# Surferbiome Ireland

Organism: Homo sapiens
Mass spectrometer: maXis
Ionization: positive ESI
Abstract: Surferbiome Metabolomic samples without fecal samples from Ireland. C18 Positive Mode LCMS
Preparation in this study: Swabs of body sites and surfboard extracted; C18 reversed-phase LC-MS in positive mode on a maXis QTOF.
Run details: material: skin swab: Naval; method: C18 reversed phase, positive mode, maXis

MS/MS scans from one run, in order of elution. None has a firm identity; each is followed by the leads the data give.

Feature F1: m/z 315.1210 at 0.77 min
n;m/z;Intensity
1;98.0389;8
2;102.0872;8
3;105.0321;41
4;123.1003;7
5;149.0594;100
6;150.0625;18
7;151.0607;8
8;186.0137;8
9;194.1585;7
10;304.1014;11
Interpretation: Best ion formula, uncertain: C16H20NaO5+.
Peak assignments: 105.0321 C5H6NaO+; 149.0594 C9H9O2+ loss of C7H11NaO3; 151.0607 C5H11O5+ loss of C11H9Na

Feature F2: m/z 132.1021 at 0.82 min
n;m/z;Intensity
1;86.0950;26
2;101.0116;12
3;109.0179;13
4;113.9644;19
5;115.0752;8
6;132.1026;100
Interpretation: Best ion formula, uncertain: C6H14NO2+. This scan alone may not settle the call.

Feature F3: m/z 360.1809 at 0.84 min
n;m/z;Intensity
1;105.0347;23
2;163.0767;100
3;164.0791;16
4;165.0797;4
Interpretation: Composition C20H26NO5+; not identified further. This scan alone may not settle the call.

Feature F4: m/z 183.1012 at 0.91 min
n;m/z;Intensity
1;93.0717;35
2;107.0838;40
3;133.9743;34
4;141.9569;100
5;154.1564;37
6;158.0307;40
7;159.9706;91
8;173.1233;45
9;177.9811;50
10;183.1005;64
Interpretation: Best ion formula, uncertain: C10H15O3+. This scan alone may not settle the call. Some main peaks are unassigned, so the spectrum may be mixed.

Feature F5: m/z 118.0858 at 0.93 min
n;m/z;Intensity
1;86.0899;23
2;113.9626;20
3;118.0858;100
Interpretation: Best ion formula, uncertain: C5H12NO2+. This scan alone may not settle the call.

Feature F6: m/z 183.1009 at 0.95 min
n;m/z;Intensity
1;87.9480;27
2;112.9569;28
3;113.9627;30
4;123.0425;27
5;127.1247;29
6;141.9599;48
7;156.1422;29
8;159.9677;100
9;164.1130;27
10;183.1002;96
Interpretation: Best ion formula, uncertain: C10H15O3+. This scan alone may not settle the call. Some main peaks are unassigned, so the spectrum may be mixed.

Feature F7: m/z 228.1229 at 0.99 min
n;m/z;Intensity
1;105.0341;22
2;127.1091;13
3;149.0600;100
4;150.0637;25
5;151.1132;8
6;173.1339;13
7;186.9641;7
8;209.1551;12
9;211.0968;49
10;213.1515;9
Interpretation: Composition C11H18NO4+; not identified further. This scan alone may not settle the call.
Peak assignments: 105.0341 C7H5O+ loss of C4H13NO3; 149.0600 C9H9O2+ loss of C2H9NO2; 211.0968 C11H15O4+ loss of NH3

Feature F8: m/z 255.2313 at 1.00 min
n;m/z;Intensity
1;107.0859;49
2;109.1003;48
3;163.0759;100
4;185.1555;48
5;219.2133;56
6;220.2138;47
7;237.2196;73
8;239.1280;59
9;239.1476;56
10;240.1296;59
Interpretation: Best ion formula, uncertain: C16H31O2+. This scan alone may not settle the call. Some main peaks are unassigned, so the spectrum may be mixed.

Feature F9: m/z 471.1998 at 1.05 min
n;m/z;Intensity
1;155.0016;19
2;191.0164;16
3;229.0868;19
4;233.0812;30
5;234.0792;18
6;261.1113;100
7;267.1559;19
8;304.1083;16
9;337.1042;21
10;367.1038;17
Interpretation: Best ion formula, uncertain: C24H32NaO8+. This scan alone may not settle the call.
Peak assignments: 191.0164 C4H8NaO7+; 229.0868 C14H13O3+; 233.0812 C13H13O4+; 267.1559 C13H24NaO4+; 337.1042 C18H18NaO5+ loss of C6H14O3

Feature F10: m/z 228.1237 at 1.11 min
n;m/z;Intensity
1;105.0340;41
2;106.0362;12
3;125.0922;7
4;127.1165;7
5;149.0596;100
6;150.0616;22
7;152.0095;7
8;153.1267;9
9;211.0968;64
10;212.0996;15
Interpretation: Composition C11H18NO4+; not identified further. This scan alone may not settle the call.
Peak assignments: 105.0340 C7H5O+ loss of C4H13NO3; 149.0596 C9H9O2+ loss of C2H9NO2; 153.1267 C10H17O+ loss of CHNO3; 211.0968 C11H15O4+ loss of NH3

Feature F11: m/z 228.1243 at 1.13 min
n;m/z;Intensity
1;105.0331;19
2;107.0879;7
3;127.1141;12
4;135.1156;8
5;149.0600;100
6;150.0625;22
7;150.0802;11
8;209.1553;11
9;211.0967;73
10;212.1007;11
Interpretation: Best ion formula, uncertain: C11H18NO4+.
Peak assignments: 105.0331 C7H5O+ loss of C4H13NO3; 149.0600 C9H9O2+ loss of C2H9NO2; 211.0967 C11H15O4+ loss of NH3

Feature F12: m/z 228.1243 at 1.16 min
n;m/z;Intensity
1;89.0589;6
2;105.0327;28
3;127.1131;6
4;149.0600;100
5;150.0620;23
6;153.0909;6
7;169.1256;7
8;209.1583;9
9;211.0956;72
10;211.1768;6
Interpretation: Composition C11H18NO4+; not identified further. This scan alone may not settle the call.
Peak assignments: 89.0589 C4H9O2+ loss of C7H9NO2; 105.0327 C7H5O+ loss of C4H13NO3; 149.0600 C9H9O2+ loss of C2H9NO2; 153.0909 C9H13O2+ loss of C2H5NO2; 211.0956 C11H15O4+ loss of NH3

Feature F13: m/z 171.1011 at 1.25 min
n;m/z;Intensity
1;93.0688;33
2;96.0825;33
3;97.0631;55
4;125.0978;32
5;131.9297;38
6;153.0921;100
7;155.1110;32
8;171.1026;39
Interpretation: Best ion formula, uncertain: C9H15O3+. This scan alone may not settle the call.

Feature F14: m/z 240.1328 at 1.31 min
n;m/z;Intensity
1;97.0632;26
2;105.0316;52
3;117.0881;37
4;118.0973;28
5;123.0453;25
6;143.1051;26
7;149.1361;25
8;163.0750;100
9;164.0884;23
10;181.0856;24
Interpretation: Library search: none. No formula scored well. Small ions: 118.0973 C4H12N3O+.

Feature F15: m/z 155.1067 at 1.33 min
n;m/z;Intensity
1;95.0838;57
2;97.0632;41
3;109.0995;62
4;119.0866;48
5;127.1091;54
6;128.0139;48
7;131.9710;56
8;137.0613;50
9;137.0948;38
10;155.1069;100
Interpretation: Composition C9H15O2+; not identified further. This scan alone may not settle the call. Some main peaks are unassigned, so the spectrum may be mixed.

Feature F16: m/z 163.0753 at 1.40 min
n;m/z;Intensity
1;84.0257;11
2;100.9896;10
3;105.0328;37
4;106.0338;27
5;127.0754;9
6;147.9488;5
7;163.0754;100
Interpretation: Best ion formula, uncertain: C10H11O2+. May be an in-source fragment.

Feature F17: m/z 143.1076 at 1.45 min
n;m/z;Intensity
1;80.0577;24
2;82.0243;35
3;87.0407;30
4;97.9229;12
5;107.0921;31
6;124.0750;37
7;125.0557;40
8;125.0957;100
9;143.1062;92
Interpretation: Best ion formula, uncertain: C8H15O2+.

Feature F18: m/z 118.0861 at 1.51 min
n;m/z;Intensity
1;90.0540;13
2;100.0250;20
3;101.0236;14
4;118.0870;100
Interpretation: Best ion formula, uncertain: C5H12NO2+.

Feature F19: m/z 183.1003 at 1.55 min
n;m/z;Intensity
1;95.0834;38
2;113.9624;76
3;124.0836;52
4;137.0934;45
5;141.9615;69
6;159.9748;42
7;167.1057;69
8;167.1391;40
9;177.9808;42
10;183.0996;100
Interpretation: Best ion formula, uncertain: C6H11N6O+. This scan alone may not settle the call. Some main peaks are unassigned, so the spectrum may be mixed.

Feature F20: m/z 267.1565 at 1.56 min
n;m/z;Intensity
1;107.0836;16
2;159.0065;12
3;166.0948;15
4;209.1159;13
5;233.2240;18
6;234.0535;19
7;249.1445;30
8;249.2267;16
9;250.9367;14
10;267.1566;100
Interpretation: Best ion formula, uncertain: C13H24NaO4+. This scan alone may not settle the call.

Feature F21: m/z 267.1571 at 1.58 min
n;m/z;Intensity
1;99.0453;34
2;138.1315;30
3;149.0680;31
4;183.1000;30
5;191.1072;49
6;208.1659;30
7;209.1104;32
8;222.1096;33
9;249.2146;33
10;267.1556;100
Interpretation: Best ion formula, uncertain: C13H24NaO4+. This scan alone may not settle the call. Some main peaks are unassigned, so the spectrum may be mixed.

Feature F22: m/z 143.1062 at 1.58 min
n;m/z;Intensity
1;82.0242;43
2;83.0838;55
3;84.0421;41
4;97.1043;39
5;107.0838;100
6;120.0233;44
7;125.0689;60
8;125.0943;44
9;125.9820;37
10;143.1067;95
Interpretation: Best ion formula, uncertain: C8H15O2+.

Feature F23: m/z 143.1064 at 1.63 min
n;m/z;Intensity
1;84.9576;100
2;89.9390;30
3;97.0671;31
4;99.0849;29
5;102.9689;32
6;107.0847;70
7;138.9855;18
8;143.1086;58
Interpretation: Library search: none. No formula scored well. Precursor loses 2 H2O to 107.0847.

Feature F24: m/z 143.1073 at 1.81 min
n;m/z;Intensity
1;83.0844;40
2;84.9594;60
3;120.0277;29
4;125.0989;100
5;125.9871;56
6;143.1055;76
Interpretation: C8H15O2+; most likely C8H14O2 as [M+H]+. No structure assigned.

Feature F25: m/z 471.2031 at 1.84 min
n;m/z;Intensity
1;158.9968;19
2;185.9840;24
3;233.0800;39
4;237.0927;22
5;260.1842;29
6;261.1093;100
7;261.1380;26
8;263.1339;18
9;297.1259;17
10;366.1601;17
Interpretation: Best ion formula, uncertain: C24H32NaO8+. This scan alone may not settle the call.
Peak assignments: 233.0800 C13H13O4+; 261.1093 C13H18NaO4+; 297.1259 C22H17O+ loss of C2H15NaO7

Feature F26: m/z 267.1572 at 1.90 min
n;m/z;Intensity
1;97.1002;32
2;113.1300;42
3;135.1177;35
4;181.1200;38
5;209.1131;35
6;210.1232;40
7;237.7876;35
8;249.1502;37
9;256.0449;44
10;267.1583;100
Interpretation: Best ion formula, uncertain: C13H24NaO4+. This scan alone may not settle the call.

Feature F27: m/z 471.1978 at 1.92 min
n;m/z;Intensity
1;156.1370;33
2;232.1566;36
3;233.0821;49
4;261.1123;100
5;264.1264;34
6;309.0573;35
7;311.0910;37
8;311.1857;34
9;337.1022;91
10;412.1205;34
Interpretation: Best ion formula, uncertain: C24H32NaO8+. This scan alone may not settle the call.

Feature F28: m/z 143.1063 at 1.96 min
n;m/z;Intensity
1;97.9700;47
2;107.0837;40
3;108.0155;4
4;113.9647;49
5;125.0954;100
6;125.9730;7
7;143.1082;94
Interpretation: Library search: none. No formula scored well. Precursor loses H2O to 125.0954, 2 H2O to 107.0837.

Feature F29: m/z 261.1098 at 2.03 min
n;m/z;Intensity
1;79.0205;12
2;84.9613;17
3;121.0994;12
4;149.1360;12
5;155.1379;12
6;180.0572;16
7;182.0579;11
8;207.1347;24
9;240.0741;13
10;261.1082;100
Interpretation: Best ion formula, uncertain: C13H18NaO4+. This ion alone may not settle the call.

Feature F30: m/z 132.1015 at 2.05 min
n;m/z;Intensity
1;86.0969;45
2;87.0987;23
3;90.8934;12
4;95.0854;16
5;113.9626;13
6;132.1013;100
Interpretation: C6H14NO2+; most likely C6H13NO2 as [M+H]+. No structure assigned.

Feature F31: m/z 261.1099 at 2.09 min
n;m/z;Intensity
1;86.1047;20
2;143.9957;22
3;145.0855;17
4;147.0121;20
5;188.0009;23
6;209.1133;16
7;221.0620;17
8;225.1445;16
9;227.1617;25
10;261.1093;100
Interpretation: Best ion formula, uncertain: C13H18NaO4+. This ion alone may not settle the call. Some main peaks are unassigned, so the spectrum may be mixed.

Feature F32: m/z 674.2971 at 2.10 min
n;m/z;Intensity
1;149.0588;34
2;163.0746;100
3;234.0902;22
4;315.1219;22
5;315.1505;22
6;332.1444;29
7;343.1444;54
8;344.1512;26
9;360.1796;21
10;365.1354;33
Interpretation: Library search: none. Formula candidates: C31H49NO13P+ 0.13.

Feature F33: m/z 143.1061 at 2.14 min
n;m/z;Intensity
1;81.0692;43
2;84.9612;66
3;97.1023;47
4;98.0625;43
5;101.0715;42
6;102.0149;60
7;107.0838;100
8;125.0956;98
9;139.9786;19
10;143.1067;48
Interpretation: Best ion formula, uncertain: C8H15O2+. This scan alone may not settle the call.

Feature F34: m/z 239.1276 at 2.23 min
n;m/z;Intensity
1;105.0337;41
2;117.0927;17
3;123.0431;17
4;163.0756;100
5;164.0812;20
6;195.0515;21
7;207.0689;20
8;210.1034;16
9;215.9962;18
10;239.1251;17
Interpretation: Best ion formula, uncertain: C13H19O4+. Some main peaks are unassigned, so the spectrum may be mixed.
